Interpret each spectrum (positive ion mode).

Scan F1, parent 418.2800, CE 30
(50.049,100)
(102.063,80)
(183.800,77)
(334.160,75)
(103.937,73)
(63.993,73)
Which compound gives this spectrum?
Best ion formula, uncertain: C21H40NO7+. This scan alone may not settle the call. Much of the strong signal is not assigned to this ion. Eluted at 8.1 min.

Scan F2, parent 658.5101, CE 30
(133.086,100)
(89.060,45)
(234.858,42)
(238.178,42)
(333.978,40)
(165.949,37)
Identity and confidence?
Best ion formula, uncertain: C33H72NO11+. Much of the strong signal is not assigned to this ion. Eluted at 8.1 min.

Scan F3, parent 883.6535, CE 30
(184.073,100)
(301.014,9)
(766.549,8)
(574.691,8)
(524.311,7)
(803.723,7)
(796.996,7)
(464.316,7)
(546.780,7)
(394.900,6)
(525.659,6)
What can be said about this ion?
Best ion formula, uncertain: C49H92N2O9P+. Eluted at 8.1 min.

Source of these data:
Sample origin: Caenorhabditis elegans
MS platform: Thermo Orbitrap ID-X Tribrid
This injection: material: whole worms (day 1 adults); genotype: wild type; medium: NGM plates with OP50, 51 mM NaCl; method: positive mode lipidomics, C18; time: day 1 adult; sample source: C.Elegans tissue
Dataset: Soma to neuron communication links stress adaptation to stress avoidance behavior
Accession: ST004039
